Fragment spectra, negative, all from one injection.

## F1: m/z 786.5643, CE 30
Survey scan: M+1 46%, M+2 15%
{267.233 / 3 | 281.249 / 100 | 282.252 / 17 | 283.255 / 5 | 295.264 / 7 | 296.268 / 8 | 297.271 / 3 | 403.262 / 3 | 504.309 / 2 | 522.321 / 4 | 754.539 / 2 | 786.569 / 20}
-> Ion formula probably C43H81NO9P-. RT = 14.7 min.
Assigned peaks: 281.249 C18H33O2- | 295.264 C19H35O2- | 522.321 C25H49NO8P- | 786.569 C43H81NO9P- precursor

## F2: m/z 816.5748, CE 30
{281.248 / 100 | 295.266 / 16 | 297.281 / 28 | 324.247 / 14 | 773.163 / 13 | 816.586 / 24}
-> Ion formula probably C44H83NO10P-. Estimated probability 0.80. RT = 14.7 min.
Assigned peaks: 281.248 C18H33O2-

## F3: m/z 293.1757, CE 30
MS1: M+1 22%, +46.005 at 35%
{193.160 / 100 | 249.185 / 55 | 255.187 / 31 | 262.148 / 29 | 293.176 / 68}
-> Ion C17H25O4-, likely [M-H]- of C17H26O4; structure open. Estimated probability 0.89. RT = 14.7 min.
Assigned peaks: 193.160 C13H21O- (loss of C4H4O3) | 249.185 C16H25O2- (loss of CO2) | 293.176 C17H25O4- precursor

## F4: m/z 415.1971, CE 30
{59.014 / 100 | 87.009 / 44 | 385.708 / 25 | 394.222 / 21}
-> Ion formula probably C20H31O9-. Estimated probability 0.64. The spectrum may be mixed. RT = 14.7 min.
Assigned peaks: 59.014 C2H3O2- | 87.009 C3H3O3-

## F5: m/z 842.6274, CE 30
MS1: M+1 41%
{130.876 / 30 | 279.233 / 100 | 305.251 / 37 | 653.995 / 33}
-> Likely the lipid PC O-38:3 (C46H88NO7P, [M+HCOO]-). RT = 14.7 min

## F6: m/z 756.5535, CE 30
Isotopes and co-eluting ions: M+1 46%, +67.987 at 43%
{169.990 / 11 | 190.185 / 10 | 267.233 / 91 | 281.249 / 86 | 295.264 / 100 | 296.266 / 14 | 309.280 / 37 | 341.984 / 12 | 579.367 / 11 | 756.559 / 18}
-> Ion C42H79NO8P-, likely [M-H]- of C42H80NO8P; structure open. Likely class: Glycerophospholipids. Estimated probability 0.95. RT = 14.7 min.
Assigned peaks: 267.233 C17H31O2- | 281.249 C18H33O2- | 295.264 C19H35O2- | 309.280 C20H37O2- | 756.559 C42H79NO8P- precursor

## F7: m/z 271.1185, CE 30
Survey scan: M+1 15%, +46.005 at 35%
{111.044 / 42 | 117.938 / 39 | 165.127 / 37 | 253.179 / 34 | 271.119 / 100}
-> Ion formula probably C13H19O6-. This scan alone may not settle the call. RT = 14.7 min

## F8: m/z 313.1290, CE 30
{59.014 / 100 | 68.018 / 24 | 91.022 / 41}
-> Ion formula probably C15H21O7-. This scan alone may not settle the call. Estimated probability 0.71. The spectrum may be mixed. RT = 14.7 min.
Assigned peaks: 59.014 C2H3O2-

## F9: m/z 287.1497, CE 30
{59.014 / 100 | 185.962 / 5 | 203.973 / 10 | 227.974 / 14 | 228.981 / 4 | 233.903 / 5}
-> Ion formula probably C14H23O6-. Estimated probability 0.57. The spectrum may be mixed. RT = 14.7 min.
Assigned peaks: 59.014 C2H3O2-

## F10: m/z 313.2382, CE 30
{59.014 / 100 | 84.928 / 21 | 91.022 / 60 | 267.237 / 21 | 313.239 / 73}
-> The ion is C18H33O4-. This scan alone may not settle the call. The spectrum may be mixed. RT = 14.7 min

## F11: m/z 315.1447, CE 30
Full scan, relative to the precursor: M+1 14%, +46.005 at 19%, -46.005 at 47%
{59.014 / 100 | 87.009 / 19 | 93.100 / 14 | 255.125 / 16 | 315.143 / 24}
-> The ion is C15H23O7-. This scan alone may not settle the call. Estimated probability 0.93. RT = 14.7 min.
Assigned peaks: 59.014 C2H3O2- | 87.009 C3H3O3- | 315.143 C15H23O7- precursor

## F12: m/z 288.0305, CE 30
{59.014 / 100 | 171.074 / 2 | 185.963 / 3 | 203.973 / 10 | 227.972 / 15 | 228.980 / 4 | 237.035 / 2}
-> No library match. Ranked ion formulas (unconfirmed): C11H12Cl2N3O2- (score 0.11, explains 63%). The spectrum may be mixed. RT = 14.7 min

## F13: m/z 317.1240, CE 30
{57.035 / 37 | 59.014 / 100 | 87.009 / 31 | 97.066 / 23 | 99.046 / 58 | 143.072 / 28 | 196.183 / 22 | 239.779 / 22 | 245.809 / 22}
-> Ion formula probably C14H21O8-. Estimated probability 0.57. The spectrum may be mixed. RT = 14.7 min.
Assigned peaks: 57.035 C3H5O- | 59.014 C2H3O2- | 87.009 C3H3O3- | 97.066 C6H9O- | 99.046 C5H7O2- | 143.072 C7H11O3- (loss of C7H10O5)

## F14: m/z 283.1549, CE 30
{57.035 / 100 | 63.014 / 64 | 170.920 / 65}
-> Ion formula probably C15H23O5-. The spectrum may be mixed. RT = 14.7 min

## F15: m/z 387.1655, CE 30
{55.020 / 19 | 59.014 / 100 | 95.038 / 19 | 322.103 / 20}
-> Ion formula probably C18H27O9-. Estimated probability 0.80. The spectrum may be mixed. RT = 14.7 min.
Assigned peaks: 59.014 C2H3O2-

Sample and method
Sample origin: Caenorhabditis elegans
MS platform: Thermo Orbitrap ID-X Tribrid
Genotype: wild type
Medium: NGM plates with OP50, 51 mM NaCl
Material: whole worms (day 1 adults)
Time: day 1 adult
Method: negative mode lipidomics, C18
Sample: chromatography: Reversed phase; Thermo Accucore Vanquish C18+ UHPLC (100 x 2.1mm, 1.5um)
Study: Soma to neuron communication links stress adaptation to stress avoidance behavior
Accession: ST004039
